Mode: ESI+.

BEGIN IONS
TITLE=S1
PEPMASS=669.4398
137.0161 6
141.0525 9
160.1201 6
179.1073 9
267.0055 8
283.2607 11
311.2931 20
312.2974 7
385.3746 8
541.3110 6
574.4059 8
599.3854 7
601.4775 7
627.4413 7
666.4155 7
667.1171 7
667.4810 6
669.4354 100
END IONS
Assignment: Ion formula probably C42H63NaO3P+. This ion alone may not settle the call. Retention 8.6 min.

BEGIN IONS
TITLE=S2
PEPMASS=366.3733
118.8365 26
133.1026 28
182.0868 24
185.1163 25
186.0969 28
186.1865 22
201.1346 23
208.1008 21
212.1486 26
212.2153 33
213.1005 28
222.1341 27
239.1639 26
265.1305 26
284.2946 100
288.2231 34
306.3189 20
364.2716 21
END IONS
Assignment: Ion formula probably C24H48NO+. This scan alone may not settle the call. Much of the strong signal is not assigned to this ion. Retention 8.6 min.

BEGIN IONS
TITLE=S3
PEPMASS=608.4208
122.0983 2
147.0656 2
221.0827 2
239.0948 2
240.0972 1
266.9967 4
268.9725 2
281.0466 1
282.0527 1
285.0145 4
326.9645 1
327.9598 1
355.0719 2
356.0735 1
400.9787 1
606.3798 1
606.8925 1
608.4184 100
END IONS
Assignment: Reads as siloxane background ion. This scan alone may not settle the call. (p = 0.92). Retention 8.6 min.

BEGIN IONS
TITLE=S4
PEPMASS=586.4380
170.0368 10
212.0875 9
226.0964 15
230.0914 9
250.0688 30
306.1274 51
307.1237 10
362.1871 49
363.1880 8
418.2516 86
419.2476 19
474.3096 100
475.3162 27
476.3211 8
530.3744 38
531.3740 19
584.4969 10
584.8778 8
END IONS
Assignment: C36H61NO3P+; most likely C36H60NO3P as [M+H]+. No structure assigned. (p = 0.79). Retention 8.6 min.
Peak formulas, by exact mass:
  530.3744: C32H53NO3P+ loss of C4H8
  474.3096: C28H45NO3P+ loss of C8H16
  418.2516: C24H37NO3P+ loss of C12H24
  362.1871: C20H29NO3P+
  230.0914: C10H17NO3P+
Ranked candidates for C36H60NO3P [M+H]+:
  CCCCN(CCCC)P(=O)(Oc1ccc(C(C)(C)C)cc1C(C)(C)C)Oc1ccc(C(C)(C)C)cc1C(C)(C)C (in silico) (0.11)
  CC(C)(C)c1cc(C(C)(C)C)c(OP(N)(=O)Oc2c(C(C)(C)C)cc(C(C)(C)C)cc2C(C)(C)C)c(C(C)(C)C)c1 (in silico) (0.03)
  other (0.86)

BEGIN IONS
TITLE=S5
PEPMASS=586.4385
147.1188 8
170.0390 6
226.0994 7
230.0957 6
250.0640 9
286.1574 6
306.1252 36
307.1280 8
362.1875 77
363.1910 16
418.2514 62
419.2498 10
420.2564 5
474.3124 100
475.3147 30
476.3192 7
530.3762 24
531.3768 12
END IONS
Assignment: C36H61NO3P+; most likely C36H60NO3P as [M+H]+. No structure assigned. (p = 0.80). Retention 8.7 min.
Peak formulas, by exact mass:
  530.3762: C32H53NO3P+ loss of C4H8
  474.3124: C28H45NO3P+ loss of C8H16
  418.2514: C24H37NO3P+ loss of C12H24
  362.1875: C20H29NO3P+
Ranked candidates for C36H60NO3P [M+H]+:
  CCCCN(CCCC)P(=O)(Oc1ccc(C(C)(C)C)cc1C(C)(C)C)Oc1ccc(C(C)(C)C)cc1C(C)(C)C (in silico) (0.11)
  CC(C)(C)c1cc(C(C)(C)C)c(OP(N)(=O)Oc2c(C(C)(C)C)cc(C(C)(C)C)cc2C(C)(C)C)c(C(C)(C)C)c1 (in silico) (0.03)
  other (0.86)

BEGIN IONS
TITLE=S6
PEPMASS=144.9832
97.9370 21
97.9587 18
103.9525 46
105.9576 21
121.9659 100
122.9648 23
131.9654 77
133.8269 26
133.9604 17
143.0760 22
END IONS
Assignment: Reads as iron adduct ion (FeC3H7NO2+). (p = 0.95). Retention 8.7 min.

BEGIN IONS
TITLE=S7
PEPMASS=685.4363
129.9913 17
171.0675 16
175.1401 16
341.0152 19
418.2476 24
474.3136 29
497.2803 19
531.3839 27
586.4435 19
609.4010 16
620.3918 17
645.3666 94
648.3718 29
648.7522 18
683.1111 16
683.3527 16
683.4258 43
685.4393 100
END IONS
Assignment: Ion formula C42H63NaO4P+; adduct and structure open. This ion alone may not settle the call. Much of the strong signal is not assigned to this ion. Retention 8.7 min.

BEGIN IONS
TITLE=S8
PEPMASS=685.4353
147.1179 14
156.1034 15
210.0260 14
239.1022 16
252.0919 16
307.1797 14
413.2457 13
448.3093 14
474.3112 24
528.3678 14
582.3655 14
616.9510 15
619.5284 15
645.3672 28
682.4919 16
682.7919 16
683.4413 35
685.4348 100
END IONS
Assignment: Ion formula probably C42H63NaO4P+. This ion alone may not settle the call. Retention 8.7 min.

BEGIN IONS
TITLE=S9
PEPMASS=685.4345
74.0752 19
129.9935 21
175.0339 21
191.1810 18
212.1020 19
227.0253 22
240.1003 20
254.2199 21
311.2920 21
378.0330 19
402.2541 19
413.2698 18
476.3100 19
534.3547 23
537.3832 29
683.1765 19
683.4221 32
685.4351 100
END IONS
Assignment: Ion formula probably C42H63NaO4P+. This ion alone may not settle the call. Retention 8.8 min.

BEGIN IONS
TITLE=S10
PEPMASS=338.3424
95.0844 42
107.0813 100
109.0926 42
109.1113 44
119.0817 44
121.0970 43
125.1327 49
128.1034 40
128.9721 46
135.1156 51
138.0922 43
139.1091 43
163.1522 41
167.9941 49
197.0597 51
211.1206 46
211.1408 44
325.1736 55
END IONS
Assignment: Ion formula probably C22H44NO+. This scan alone may not settle the call. Much of the strong signal is not assigned to this ion. Retention 8.8 min.

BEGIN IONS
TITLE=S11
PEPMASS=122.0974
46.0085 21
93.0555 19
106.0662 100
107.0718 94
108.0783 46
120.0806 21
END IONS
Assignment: Tentatively N,N-Dimethylaniline, CN(C)c1ccccc1 (C8H11N, [M+H]+). (p = 0.58). Retention 8.8 min.
Peak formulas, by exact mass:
  106.0662: C7H8N+ loss of CH4
Ranked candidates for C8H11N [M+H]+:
  N,N-Dimethylaniline, CN(C)c1ccccc1 (0.58)
  2,4,6-Trimethylpyridine, Cc1cc(C)nc(C)c1 (0.05)
  other (0.37)

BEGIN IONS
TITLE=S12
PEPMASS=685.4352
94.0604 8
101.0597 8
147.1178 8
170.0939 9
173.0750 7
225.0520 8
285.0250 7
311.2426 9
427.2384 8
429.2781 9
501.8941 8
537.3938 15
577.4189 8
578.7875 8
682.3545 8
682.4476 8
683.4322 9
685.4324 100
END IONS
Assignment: Ion formula C42H63NaO4P+; adduct and structure open. This ion alone may not settle the call. Retention 8.8 min.

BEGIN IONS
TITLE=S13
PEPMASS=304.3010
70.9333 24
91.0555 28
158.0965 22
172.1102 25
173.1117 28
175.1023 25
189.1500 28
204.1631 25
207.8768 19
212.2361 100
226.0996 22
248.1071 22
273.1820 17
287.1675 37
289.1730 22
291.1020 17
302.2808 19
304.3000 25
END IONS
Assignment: Ion formula probably C21H38N+. Much of the strong signal is not assigned to this ion. Retention 8.8 min.

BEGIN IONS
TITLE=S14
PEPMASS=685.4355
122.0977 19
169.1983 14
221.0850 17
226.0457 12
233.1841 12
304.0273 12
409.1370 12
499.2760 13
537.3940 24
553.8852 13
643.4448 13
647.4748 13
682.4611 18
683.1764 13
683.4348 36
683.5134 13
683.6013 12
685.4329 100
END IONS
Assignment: Ion formula C42H63NaO4P+; adduct and structure open. This ion alone may not settle the call. Much of the strong signal is not assigned to this ion. Retention 8.8 min.

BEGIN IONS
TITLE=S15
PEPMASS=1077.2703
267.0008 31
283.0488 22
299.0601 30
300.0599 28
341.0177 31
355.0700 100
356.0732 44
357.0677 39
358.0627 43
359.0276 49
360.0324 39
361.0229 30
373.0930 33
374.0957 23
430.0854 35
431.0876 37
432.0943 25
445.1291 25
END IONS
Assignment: Reads as siloxane background ion. This scan alone may not settle the call. (p = 0.93). Retention 8.8 min.

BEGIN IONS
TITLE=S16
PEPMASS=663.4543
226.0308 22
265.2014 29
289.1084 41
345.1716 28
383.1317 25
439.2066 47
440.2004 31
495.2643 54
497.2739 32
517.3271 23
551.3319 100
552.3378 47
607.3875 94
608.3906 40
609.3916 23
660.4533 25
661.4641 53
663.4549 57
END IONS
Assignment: [M+H]+ of C42H63O4P; a weak lead is Tris(2,4-di-tert-butylphenyl)phosphate, CC(C)(C)c1ccc(OP(=O)(Oc2ccc(C(C)(C)C)cc2C(C)(C)C)Oc2ccc(C(C)(C)C)cc2C(C)(C)C)c(C(C)(C)C)c1 or something close to it. Retention 8.8 min.

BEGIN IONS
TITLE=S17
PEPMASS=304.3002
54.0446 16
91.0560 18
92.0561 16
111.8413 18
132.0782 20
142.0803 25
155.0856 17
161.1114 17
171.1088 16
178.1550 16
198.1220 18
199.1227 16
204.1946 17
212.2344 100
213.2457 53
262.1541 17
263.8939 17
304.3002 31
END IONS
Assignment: [M]+ of C21H38N; a weak lead is Benzododecinium, CCCCCCCCCCCC[N+](C)(C)Cc1ccccc1 or something close to it. Much of the strong signal is not assigned to this ion. Retention 8.9 min.

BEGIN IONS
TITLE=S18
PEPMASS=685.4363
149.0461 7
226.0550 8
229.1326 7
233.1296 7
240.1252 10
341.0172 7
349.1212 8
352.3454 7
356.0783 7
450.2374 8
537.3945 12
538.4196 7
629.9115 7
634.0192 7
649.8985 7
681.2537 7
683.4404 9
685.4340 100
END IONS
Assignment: Ion formula C42H63NaO4P+; adduct and structure open. This ion alone may not settle the call. Retention 8.9 min.

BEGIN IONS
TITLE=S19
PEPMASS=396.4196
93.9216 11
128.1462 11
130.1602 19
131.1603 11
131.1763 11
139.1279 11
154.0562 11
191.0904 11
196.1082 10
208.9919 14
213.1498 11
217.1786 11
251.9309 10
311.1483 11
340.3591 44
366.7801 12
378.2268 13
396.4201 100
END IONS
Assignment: Ion formula probably C26H54NO+. Retention 8.9 min.

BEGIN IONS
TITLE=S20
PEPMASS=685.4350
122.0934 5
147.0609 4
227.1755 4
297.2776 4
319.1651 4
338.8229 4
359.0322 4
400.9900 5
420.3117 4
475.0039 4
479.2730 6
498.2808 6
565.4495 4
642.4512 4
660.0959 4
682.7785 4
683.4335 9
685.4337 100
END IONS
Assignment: Ion formula C42H63NaO4P+; adduct and structure open. This ion alone may not settle the call. Retention 8.9 min.

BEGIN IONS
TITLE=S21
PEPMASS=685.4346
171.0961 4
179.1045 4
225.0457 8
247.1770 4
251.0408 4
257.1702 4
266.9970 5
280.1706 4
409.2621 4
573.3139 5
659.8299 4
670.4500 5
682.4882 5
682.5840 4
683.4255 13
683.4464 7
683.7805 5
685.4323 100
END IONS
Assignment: Ion formula probably C42H63NaO4P+. This ion alone may not settle the call. Retention 9.0 min.

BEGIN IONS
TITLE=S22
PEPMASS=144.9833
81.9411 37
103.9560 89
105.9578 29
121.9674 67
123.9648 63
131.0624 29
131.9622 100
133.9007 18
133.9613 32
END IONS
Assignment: Reads as inorganic or metal-containing ion. (p = 0.80). Retention 9.0 min.

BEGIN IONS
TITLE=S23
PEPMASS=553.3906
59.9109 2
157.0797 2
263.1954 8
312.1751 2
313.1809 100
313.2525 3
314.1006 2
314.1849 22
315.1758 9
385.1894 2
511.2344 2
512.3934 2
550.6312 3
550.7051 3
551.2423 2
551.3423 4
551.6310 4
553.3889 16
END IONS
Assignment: Ion formula probably C30H58NaO5S+. (p = 0.71). Retention 9.0 min.
Peak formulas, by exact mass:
  553.3889: C30H58NaO5S+ (precursor)
  263.1954: C15H28NaO2+
Ranked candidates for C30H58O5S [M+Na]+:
  Didodecyl 3,3'-sulphinylbispropionate, CCCCCCCCCCCCOC(=O)CC[S+]([O-])CCC(=O)OCCCCCCCCCCCC (0.37)
  other (0.63)

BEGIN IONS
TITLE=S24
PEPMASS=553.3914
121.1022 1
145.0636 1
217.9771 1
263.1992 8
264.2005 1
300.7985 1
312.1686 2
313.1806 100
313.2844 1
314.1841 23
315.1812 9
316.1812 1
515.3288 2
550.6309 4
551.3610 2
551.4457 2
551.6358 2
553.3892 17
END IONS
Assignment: Ion formula probably C30H58NaO5S+. (p = 0.71). Retention 9.1 min.
Ranked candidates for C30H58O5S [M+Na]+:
  Didodecyl 3,3'-sulphinylbispropionate, CCCCCCCCCCCCOC(=O)CC[S+]([O-])CCC(=O)OCCCCCCCCCCCC (0.37)
  other (0.63)

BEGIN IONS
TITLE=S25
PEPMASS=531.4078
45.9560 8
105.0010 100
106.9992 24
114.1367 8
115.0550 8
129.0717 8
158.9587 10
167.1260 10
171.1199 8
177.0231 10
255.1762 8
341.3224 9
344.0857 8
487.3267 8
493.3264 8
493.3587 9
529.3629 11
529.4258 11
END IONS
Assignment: Ion formula probably C30H59O5S+. (p = 0.73). Retention 9.1 min.
Peak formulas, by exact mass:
  341.3224: C22H45S+ loss of C8H14O5
  177.0231: C6H9O4S+
  171.1199: C10H19S+
  129.0717: C7H13S+
  115.0550: C9H7+
  105.0010: C3H5O2S+
Ranked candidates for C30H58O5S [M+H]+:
  Didodecyl 3,3'-sulphinylbispropionate, CCCCCCCCCCCCOC(=O)CC[S+]([O-])CCC(=O)OCCCCCCCCCCCC (0.48)
  other (0.52)

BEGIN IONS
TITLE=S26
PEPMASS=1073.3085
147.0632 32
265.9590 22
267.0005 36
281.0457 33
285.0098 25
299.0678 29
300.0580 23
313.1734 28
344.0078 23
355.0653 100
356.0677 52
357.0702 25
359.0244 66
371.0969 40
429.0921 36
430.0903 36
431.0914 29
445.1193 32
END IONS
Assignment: Reads as siloxane background ion. This scan alone may not settle the call. (p = 0.93). Retention 9.1 min.

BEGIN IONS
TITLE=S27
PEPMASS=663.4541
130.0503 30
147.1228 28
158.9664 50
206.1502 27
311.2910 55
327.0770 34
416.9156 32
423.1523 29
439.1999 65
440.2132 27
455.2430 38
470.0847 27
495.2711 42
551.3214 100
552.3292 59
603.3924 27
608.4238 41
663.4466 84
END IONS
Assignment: Ion formula C42H64O4P+; adduct and structure open. This scan alone may not settle the call. Retention 9.1 min.

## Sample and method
MS platform: maXis
Extract: methanol
Dose: 10 µM
Run type: standard
Title: NIH Pharmacologically Active Library
Repository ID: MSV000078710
